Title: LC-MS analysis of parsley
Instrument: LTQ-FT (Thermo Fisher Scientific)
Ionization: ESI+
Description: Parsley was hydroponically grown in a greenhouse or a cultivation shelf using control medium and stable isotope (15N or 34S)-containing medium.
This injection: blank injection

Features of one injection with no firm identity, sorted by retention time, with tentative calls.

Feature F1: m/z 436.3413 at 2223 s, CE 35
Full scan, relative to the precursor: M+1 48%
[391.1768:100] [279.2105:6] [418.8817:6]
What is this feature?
Ion formula probably C26H46NO4+. Much of the strong signal is not assigned to this ion.

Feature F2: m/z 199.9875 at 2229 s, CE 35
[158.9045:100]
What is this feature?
Reads as inorganic or metal-containing ion. This scan alone may not settle the call. (p = 0.78)

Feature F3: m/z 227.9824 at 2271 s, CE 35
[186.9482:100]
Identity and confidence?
Reads as inorganic or metal-containing ion. (p = 0.65)

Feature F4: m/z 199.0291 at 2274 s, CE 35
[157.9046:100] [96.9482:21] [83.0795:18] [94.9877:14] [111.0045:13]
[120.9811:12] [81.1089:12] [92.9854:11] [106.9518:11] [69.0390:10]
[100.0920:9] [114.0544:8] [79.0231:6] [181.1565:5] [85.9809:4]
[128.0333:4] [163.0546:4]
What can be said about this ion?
Neutral losses: C6H6 to 120.9811. Formula: undetermined. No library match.

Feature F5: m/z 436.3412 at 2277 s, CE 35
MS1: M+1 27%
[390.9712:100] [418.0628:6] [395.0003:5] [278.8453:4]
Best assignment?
Ion formula probably C26H46NO4+. Much of the strong signal is not assigned to this ion.

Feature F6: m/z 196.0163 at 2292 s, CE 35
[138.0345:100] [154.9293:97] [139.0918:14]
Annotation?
Reads as inorganic or metal-containing ion. This scan alone may not settle the call. (p = 0.78)

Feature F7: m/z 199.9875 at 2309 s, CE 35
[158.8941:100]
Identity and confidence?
Reads as inorganic or metal-containing ion. This scan alone may not settle the call. (p = 0.78) The spectrum may be mixed.

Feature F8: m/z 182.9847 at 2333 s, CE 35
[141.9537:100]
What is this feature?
Reads as inorganic or metal-containing ion. (p = 0.65)

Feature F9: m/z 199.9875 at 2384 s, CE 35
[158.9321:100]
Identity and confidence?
Reads as inorganic or metal-containing ion. (p = 0.80)

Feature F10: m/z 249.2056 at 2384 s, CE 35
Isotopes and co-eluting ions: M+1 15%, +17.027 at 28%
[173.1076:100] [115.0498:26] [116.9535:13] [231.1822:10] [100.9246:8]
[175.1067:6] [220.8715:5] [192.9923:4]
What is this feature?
Formula: undetermined. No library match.

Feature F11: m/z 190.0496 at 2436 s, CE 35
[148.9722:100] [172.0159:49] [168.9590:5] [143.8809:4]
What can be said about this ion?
Ion formula probably C10H8NO3+. Much of the strong signal is not assigned to this ion. The spectrum may be mixed.

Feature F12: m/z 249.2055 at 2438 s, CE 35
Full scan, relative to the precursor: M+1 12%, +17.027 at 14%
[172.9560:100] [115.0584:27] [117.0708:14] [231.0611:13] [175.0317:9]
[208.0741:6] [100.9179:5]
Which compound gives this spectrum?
Reads as inorganic or metal-containing ion. This scan alone may not settle the call. (p = 0.78)

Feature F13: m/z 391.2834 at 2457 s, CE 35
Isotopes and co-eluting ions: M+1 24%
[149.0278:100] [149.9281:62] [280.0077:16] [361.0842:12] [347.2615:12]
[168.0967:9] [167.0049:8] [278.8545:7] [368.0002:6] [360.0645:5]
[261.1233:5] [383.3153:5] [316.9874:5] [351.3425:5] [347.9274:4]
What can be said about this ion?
Ion formula probably C24H39O4+. Much of the strong signal is not assigned to this ion.

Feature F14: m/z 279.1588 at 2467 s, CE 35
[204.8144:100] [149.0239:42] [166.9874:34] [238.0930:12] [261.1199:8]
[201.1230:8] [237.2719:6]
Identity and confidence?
Ion formula probably C16H23O4+. Much of the strong signal is not assigned to this ion.

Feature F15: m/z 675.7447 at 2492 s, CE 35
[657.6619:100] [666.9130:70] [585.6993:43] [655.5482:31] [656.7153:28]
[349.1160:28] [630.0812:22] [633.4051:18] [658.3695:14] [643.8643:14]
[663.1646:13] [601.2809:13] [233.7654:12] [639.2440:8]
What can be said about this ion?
Reads as inorganic or metal-containing ion. (p = 0.65)

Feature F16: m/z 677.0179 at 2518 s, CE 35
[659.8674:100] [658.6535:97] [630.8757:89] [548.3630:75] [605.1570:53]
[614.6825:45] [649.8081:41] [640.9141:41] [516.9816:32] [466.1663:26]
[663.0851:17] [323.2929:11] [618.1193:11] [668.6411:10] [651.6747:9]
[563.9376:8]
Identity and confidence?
Reads as inorganic or metal-containing ion. (p = 0.65)

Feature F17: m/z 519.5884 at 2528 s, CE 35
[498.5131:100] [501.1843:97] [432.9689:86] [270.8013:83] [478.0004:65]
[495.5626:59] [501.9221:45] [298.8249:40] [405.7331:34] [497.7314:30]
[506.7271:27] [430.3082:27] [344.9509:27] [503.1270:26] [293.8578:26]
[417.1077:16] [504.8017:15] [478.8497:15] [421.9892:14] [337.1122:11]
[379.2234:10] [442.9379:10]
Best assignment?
Reads as inorganic or metal-containing ion. (p = 0.65) The spectrum may be mixed.

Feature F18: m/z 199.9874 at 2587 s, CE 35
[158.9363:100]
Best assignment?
Reads as inorganic or metal-containing ion. (p = 0.80)

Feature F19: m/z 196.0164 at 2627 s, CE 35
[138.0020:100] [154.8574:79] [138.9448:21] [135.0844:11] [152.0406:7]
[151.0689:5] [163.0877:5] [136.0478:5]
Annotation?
Reads as inorganic or metal-containing ion. This scan alone may not settle the call. (p = 0.78) The spectrum may be mixed.

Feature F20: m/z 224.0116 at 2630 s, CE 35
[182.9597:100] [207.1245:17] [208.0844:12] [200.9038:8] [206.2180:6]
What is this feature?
Reads as inorganic or metal-containing ion. (p = 0.80) The spectrum may be mixed.

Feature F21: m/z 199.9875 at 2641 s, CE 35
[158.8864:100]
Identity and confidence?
Reads as inorganic or metal-containing ion. This scan alone may not settle the call. (p = 0.78)

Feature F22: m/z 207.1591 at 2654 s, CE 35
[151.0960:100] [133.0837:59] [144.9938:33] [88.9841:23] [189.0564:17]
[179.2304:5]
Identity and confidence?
Ion C10H23O4+, likely [M+H]+ of C10H22O4; structure open. Much of the strong signal is not assigned to this ion.
